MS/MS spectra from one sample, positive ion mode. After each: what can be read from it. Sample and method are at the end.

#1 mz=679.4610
59.0500   3;
131.1069   4;
177.0885   90;
193.1197   34;
207.0991   47;
223.1303   100;
253.1410   66;
269.1720   13 (C13H26NaO4+);
283.1511   6;
299.1829   13 (C14H28NaO5+);
317.1940   2;
339.2145   6;
369.2244   6
Call: Tentatively PPG (11), CC(O)COC(C)COC(C)COC(C)COC(C)COC(C)COC(C)COC(C)COC(C)COC(C)COC(C)CO (C33H68O12, [M+Na]+). Another ion of the same compound would help confirm this. Observed at 455 s.

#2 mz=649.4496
57.0705   4 (C4H9+);
89.0601   6 (C4H9O2+);
133.0861   6 (C6H13O3+);
177.0885   90;
193.1197   28;
207.0992   50;
216.9089   4;
223.1303   100;
253.1408   49;
269.1711   5;
299.1817   6 (C14H28NaO5+);
333.8109   5;
333.8448   6;
333.9935   4;
435.8473   4;
572.1760   4;
605.8359   5;
649.4575   5 (precursor)
Call: Likely formula C32H66O11 ([M+Na]+, ion C32H66NaO11+). Another ion of the same compound would help confirm this. Observed at 456 s.

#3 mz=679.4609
59.0499   4;
131.1070   5 (C7H15O2+);
177.0885   83;
193.1199   31;
207.0990   49;
223.1304   100;
239.1608   2;
251.1249   2;
253.1409   71;
267.1568   3;
269.1720   10 (C13H26NaO4+);
283.1511   5;
297.1697   2;
299.1828   14 (C14H28NaO5+);
339.2160   4;
369.2243   4
Call: Likely PPG (11), CC(O)COC(C)COC(C)COC(C)COC(C)COC(C)COC(C)COC(C)COC(C)COC(C)COC(C)CO (C33H68O12, [M+Na]+). Another ion of the same compound would help confirm this. Observed at 458 s.

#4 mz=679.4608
131.1068   3;
177.0885   78;
179.1045   3;
193.1200   34;
207.0989   50;
223.1304   100;
239.1604   4;
253.1410   73;
269.1723   14 (C13H26NaO4+);
283.1511   8;
297.1681   3;
299.1834   13 (C14H28NaO5+);
339.2162   4;
369.2250   4;
429.1068   2;
647.5181   3;
670.3408   3;
679.4552   5 (precursor)
Call: Likely PPG (11), CC(O)COC(C)COC(C)COC(C)COC(C)COC(C)COC(C)COC(C)COC(C)COC(C)COC(C)CO (C33H68O12, [M+Na]+). Likely class: Organooxygen compounds. Another ion of the same compound would help confirm this. Observed at 459 s.

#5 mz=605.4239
59.0500   2;
131.1068   3;
177.0886   100;
193.1199   25;
207.0992   55;
223.1305   66;
253.1410   49;
269.1718   5 (C13H26NaO4+);
283.1515   5;
295.1881   15;
299.1833   6 (C14H28NaO5+);
325.1987   8;
341.2306   2;
369.2267   2;
371.2403   18 (C18H36NaO6+);
411.2719   2
Call: Tentatively Polidocanol, CCCCCCCCCCCCOCCOCCOCCOCCOCCOCCOCCOCCOCCO or a related isomer (C30H62O10, [M+Na]+). Another ion of the same compound would help confirm this. Observed at 460 s.

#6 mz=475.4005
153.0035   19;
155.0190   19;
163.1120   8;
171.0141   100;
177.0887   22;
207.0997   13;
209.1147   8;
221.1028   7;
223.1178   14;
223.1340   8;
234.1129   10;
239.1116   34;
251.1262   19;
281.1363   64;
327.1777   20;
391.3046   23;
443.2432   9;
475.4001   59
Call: Fragments with one fitting formula: 163.1120 C11H15O+. No confident formula. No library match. Observed at 461 s.

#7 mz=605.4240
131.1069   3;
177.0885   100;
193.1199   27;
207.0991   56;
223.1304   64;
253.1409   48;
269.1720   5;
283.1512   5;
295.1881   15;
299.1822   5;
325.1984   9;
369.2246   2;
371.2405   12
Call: Tentative formulas, best first: C30H62NaO10+, score 0.16. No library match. Observed at 463 s.

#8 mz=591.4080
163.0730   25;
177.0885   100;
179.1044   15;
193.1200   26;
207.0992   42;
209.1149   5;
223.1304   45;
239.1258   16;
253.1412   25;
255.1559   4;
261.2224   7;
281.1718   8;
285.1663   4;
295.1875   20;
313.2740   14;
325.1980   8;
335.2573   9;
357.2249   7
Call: No confident formula. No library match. Observed at 464 s.

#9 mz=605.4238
59.0499   2;
131.1069   4 (C7H15O2+);
177.0885   100;
193.1198   23;
207.0991   53;
223.1304   56;
253.1409   40;
265.1777   3;
269.1718   4 (C13H26NaO4+);
283.1515   4;
295.1883   17;
299.1834   4 (C14H28NaO5+);
325.1983   11;
369.2253   2;
371.2407   9 (C18H36NaO6+)
Call: Tentatively Polidocanol, CCCCCCCCCCCCOCCOCCOCCOCCOCCOCCOCCOCCOCCO or a related isomer (C30H62O10, [M+Na]+). Another ion of the same compound would help confirm this. Observed at 464 s.

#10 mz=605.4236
131.1067   3;
177.0885   100;
193.1197   30;
207.0991   52;
223.1302   55;
253.1408   35;
269.1722   4;
283.1515   4;
295.1879   19;
299.1830   3;
325.1983   11;
369.2247   3;
371.2395   6 (C18H36NaO6+)
Call: Tentatively Polidocanol, CCCCCCCCCCCCOCCOCCOCCOCCOCCOCCOCCOCCOCCO or a related isomer (C30H62O10, [M+Na]+). Another ion of the same compound would help confirm this. Observed at 465 s.

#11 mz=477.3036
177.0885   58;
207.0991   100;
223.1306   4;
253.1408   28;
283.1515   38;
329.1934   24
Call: No confident formula. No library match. Observed at 467 s.

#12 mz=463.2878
163.0729   25 (C6H7N6+);
177.0885   48 (C7H9N6+);
207.0991   100 (C8H11N6O+);
239.1254   17 (C9H15N6O2+);
253.1409   41;
253.1674   2;
269.1361   23 (C12H19N3O4+•);
283.1514   29 (C10H23N2O7+);
287.0547   7;
301.1624   3;
313.1437   2;
315.1775   15 (C12H23N6O4+);
329.1943   5 (C13H25N6O4+)
Call: Best ion formula, uncertain: C19H39N6O7+. Observed at 467 s.

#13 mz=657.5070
57.0707   1 (C4H9+);
58.8955   1;
82.9327   1;
133.0449   1;
143.9121   1;
173.0093   1;
299.1989   2 (C18H28NaO2+);
317.2085   11 (C18H30NaO3+);
341.3046   3 (C21H41O3+);
373.2352   10 (C21H34NaO4+);
509.3056   4;
510.4544   1;
595.3798   11;
657.5078   100 (precursor)
Call: Ion formula C39H70NaO6+; adduct and structure open. Likely class: Glycerolipids. Observed at 468 s.

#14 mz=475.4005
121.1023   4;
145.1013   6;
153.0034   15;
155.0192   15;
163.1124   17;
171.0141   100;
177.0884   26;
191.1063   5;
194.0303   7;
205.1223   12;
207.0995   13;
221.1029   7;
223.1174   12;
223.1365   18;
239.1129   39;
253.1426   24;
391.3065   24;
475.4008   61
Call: Fragments with one fitting formula: 163.1124 C11H15O+, 145.1013 C11H13+. No confident formula. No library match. Observed at 468 s.

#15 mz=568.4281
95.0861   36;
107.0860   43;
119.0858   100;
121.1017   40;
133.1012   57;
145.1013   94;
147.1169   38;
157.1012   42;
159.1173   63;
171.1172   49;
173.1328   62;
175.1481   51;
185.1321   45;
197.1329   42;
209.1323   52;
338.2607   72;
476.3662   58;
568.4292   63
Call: Fragments with one fitting formula: 173.1328 C13H17+, 171.1172 C13H15+, 159.1173 C12H15+, 157.1012 C12H13+, 147.1169 C11H15+, 145.1013 C11H13+, 133.1012 C10H13+, 121.1017 C9H13+, 119.0858 C9H11+, 107.0860 C8H11+, 95.0861 C7H11+. Tentative formulas, best first: C36H59NO2P+, score 0.14. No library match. Observed at 468 s.

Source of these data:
Source: Hypericum perforatum
Mass spectrometer: Orbitrap Fusion
Study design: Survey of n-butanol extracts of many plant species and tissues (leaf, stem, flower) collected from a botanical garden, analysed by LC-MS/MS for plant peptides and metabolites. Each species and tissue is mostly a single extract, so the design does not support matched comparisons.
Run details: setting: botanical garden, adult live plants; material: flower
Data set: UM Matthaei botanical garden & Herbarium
